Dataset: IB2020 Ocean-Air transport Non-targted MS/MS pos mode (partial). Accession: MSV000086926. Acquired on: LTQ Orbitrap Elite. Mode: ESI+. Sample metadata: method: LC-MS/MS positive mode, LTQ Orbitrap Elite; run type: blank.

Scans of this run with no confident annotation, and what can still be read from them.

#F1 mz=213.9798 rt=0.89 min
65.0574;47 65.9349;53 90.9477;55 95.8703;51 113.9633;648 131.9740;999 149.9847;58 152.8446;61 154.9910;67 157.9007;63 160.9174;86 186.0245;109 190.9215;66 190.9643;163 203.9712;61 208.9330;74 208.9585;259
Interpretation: Likely inorganic or metal-containing ion. (p = 0.80)

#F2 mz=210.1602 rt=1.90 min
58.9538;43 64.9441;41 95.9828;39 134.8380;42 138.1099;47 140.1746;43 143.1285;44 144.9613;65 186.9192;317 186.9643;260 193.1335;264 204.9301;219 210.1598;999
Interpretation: Losses from the precursor: NH3 to 193.1335.

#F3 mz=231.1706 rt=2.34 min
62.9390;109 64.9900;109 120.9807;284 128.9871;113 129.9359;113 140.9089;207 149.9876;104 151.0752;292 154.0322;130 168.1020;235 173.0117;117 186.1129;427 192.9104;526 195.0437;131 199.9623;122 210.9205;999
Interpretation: Ion formula C11H23N2O3+; adduct and structure open. A better scan would help confirm this.

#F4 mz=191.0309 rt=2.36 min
76.0220;27 88.0212;802[C3H6NS+] 88.9573;17 104.0167;43[C3H6NOS+ (loss of C3H5NS)] 116.9659;69 119.8821;16 119.9936;153[C3H6NS2+ (loss of C3H5NO)] 138.0040;723[C3H8NOS2+ (loss of C3H3N)] 139.9819;212 154.9693;41 163.0275;25 167.9514;61 167.9768;655 185.0203;19 191.0305;999[precursor]
Interpretation: Ion formula probably C6H11N2OS2+. The call may need more than this one scan. (p = 0.84)

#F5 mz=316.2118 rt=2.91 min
60.8909;27 73.0547;31 102.0909;751[C5H12NO+] 123.1165;225[C9H15+] 136.0730;27 152.0232;35 171.0879;31 179.1670;34 208.7566;31 316.2106;999[precursor]
Interpretation: Ion C16H30NO5+, likely [M+H]+ of C16H29NO5; structure open. A better scan would help confirm this. (p = 0.84).
Structure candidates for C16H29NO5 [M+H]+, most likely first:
  0.09 COC(=O)CCC(=O)OCCN1C(C)(C)CC(O)CC1(C)C
  0.03 CC1(C)CC(OC(=O)CCCC(=O)O)CC(C)(C)N1CCO (in silico)
  0.88 other

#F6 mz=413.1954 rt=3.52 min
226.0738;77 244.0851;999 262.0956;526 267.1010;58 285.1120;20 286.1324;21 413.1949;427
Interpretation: No annotation.

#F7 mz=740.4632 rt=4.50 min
70.0719;30 87.0438;179[C4H7O2+] 89.0592;999[C4H9O2+ (*CCOCCO)] 107.0697;90[C4H11O3+ (*OCCOCCO)] 117.0901;30 119.8819;29 131.0693;62[C6H11O3+] 133.0855;878[C6H13O3+ (*CCOCCOCCO)] 134.8524;25 144.1871;24 175.0958;41[C8H15O4+] 177.1116;167[C8H17O4+ (*CCOCCOCCOCCO)] 198.1244;26 215.8336;28 243.2971;38 256.0447;24 256.7849;26 364.2998;24 431.1496;30 538.1322;26 610.8909;24 649.7815;25
Interpretation: Likely HO-PEG16-OH, OCCOCCOCCOCCOCCOCCOCCOCCOCCOCCOCCOCCOCCOCCOCCOCCO (C32H66O17, [M+NH4]+). (p = 0.82).
Structure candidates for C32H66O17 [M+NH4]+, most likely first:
  0.82 HO-PEG16-OH, OCCOCCOCCOCCOCCOCCOCCOCCOCCOCCOCCOCCOCCOCCOCCOCCO
  0.18 other

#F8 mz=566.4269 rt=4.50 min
53.9229;30 93.8673;29 104.9484;29 125.1215;32 134.9747;35 161.8109;28 178.9836;30 196.1691;55[C12H22NO+] 209.1650;62[C12H21N2O+] 210.1485;35[C12H20NO2+] 242.1348;32 271.1717;29 286.3125;30 314.9280;29 322.2485;113[C18H32N3O2+] 323.2337;50 339.2747;61[C18H35N4O2+] 421.6704;33 439.3655;87 465.9381;30 548.4157;358[C30H54N5O4+ (loss of H2O)] 566.4257;999[precursor]
Interpretation: Ion formula probably C30H56N5O5+. (p = 0.79)

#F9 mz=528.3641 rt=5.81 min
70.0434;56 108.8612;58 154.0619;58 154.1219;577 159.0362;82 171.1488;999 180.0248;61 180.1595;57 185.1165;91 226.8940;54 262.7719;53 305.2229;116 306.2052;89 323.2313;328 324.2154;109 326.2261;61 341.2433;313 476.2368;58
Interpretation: Ranked ion formulas (unconfirmed): C27H50N3O7+, score 0.14.

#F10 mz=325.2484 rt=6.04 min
133.1010;77[C10H13+] 147.1164;113[C11H15+] 154.1222;115[C9H16NO+] 161.0958;129[C11H13O+] 171.1487;136[C9H19N2O+] 175.1112;152[C12H15O+] 178.1220;106[C11H16NO+] 189.1267;100 193.1217;76[C12H17O2+] 207.1372;84[C13H19O2+] 227.1790;140[C17H23+ (loss of CH10N2O3)] 237.1633;171 245.1891;118[C17H25O+ (loss of CH8N2O2)] 255.1736;464 262.2162;200[C17H28NO+ (loss of CH5NO2)] 263.1999;95[C17H27O2+ (loss of CH6N2O)] 272.2004;380[C18H26NO+ (loss of 2 H2O + NH3)] 273.1843;999 290.2110;482[C18H28NO2+ (loss of H2O + NH3)] 291.1947;268 308.2220;76[C18H30NO3+ (loss of NH3)] 325.2474;89[precursor]
Interpretation: Ion formula probably C18H33N2O3+. A better scan would help confirm this. (p = 0.73)

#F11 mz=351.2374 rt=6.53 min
51.9326;57 55.9236;49 57.0114;49 67.9633;64 91.0597;64 101.0592;999[C5H9O2+] 125.8740;65 179.0657;65 198.9467;64 220.8733;65 252.9035;64 348.7194;74
Interpretation: Ion formula probably C17H35O7+. Another ion of the same compound would help confirm this. (p = 0.89)

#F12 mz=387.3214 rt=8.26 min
66.0052;48 70.0474;45 70.0654;93[C4H8N+] 74.0403;47 81.9291;48 115.0862;999[C5H11N2O+] 116.0707;100[C5H10NO2+] 119.0811;48[C4H11N2O2+] 140.0637;47 141.1187;44 146.8737;49 254.2492;101 273.7368;45 282.7935;50 283.9804;47 333.2878;56[C21H37N2O+ (loss of 3 H2O)] 351.3015;129 369.3104;78[C21H41N2O3+ (loss of H2O)] 370.2929;86[C21H40NO4+ (loss of NH3)]
Interpretation: Ion formula probably C21H43N2O4+. A better scan would help confirm this. (p = 0.78)

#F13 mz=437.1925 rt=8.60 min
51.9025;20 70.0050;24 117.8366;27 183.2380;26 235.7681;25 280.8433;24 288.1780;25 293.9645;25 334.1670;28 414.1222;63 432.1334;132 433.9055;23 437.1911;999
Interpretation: Ion formula C24H30NaO6+; adduct and structure open. Another ion of the same compound would help confirm this.

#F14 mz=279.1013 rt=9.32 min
58.0253;21 60.0117;21 71.0851;46 81.0694;34 95.0854;28 121.0999;57 123.1152;40 128.8366;23 135.1154;27 141.1261;81 167.0837;84 195.0797;224[C14H11O+ (loss of C4H4O2)] 196.0094;30 218.0949;27 223.0748;999[C15H11O2+ (loss of C3H4O)] 231.1194;24 233.0592;169[C16H9O2+ (loss of C2H6O)] 238.2242;22 251.0695;341[C16H11O3+ (loss of C2H4)] 261.2203;72
Interpretation: Ion C18H15O3+, likely [M+H]+ of C18H14O3; structure open. (p = 0.80).
Structure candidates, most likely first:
  0.49 2-ethoxy-3-phenylnaphthalene-1,4-dione, CCOC1=C(c2ccccc2)C(=O)c2ccccc2C1=O as [M+H]+
  0.07 2-ethoxy-6-phenylnaphthalene-1,4-dione, CCOC1=CC(=O)c2cc(-c3ccccc3)ccc2C1=O as [M+H]+
  0.04 ethyl 2-[3-(2-hydroxyphenyl)prop-2-enoyl]benzoate, CCOC(=O)c1ccccc1C(=O)C=Cc1ccccc1O as [M+H-H2O]+
  0.03 CCOC1=C(c2ccccc2)C(=O)C(=O)c2ccccc21 as [M+H]+ (in silico)
  0.37 other

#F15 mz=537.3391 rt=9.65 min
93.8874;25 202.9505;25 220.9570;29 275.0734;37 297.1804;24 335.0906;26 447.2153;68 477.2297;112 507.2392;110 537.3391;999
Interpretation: Ion formula C28H50NaO8+; adduct and structure open. Another ion of the same compound would help confirm this.

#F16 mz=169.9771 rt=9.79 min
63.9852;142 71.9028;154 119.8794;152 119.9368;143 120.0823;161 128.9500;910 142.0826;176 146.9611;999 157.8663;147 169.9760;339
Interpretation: Likely iron adduct ion: FeC4H6N2O2+. A better scan would help confirm this. (p = 0.94)

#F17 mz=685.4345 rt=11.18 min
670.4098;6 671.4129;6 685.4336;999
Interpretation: Ion formula C42H63NaO4P+; adduct and structure open. Another ion of the same compound would help confirm this.

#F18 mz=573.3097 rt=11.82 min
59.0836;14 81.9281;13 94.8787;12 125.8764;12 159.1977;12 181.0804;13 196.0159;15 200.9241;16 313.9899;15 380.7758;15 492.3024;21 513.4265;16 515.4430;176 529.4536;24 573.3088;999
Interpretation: Ion formula C34H47NaO4P+; adduct and structure open. Another ion of the same compound would help confirm this.

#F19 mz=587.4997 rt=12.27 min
67.9310;16 97.9514;17 104.0269;16 109.1016;16[C8H13+] 112.9660;16 123.0415;39[C5H8NaO2+] 185.0248;19 186.1299;19 188.1539;18 193.0825;30[C9H14NaO3+] 314.2938;29 339.1994;18 365.9594;27 404.4143;20 471.3395;30 495.5999;18 499.4836;369 503.7285;19 525.4989;109[C35H66NaO+ (loss of CH2O3)] 529.4619;20 569.4893;336[C36H66NaO3+ (loss of H2O)] 587.4971;999[precursor]
Interpretation: Ion formula probably C36H68NaO4+. A better scan would help confirm this. (p = 0.71)

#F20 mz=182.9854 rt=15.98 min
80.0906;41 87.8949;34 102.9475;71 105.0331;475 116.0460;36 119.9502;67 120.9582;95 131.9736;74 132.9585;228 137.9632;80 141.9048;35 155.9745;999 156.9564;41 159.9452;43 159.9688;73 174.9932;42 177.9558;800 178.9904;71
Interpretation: Likely inorganic or metal-containing ion. (p = 0.80)
